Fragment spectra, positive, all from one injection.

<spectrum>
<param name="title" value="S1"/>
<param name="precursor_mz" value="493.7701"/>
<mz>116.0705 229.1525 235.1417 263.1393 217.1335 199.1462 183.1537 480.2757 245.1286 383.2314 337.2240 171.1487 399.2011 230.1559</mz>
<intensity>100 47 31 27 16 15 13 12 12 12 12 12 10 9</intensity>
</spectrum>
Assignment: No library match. Formula: undetermined. By mass alone: 116.0705 C5H10NO2+. RT = 3.6 min

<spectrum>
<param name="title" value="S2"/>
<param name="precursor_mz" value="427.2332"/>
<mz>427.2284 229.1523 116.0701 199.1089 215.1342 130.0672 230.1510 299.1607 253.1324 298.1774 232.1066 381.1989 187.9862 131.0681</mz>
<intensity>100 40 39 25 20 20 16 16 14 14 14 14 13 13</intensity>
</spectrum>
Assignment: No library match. Formula: undetermined. By mass alone: 116.0701 C5H10NO2+. RT = 3.5 min

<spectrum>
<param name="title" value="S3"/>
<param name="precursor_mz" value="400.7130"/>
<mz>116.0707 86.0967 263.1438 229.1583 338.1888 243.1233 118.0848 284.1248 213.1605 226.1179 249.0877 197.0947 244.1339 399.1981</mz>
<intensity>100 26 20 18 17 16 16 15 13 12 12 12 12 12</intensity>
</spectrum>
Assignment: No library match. Formula: undetermined. By mass alone: 118.0848 C5H12NO2+, 116.0707 C5H10NO2+, 86.0967 C5H12N+. RT = 3.4 min

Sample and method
Organism or sample type: Staphylococcus epidermidis
MS platform: maXis
Preparation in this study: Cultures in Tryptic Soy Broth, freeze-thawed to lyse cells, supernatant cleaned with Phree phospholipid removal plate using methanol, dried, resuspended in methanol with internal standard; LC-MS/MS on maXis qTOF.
Run details: extract: methanol; medium: Tryptic Soy Broth; material: bacterial culture supernatant extract; setting: healthy human skin isolate
Dataset: Staphylococcus healthy skin isolates
Accession: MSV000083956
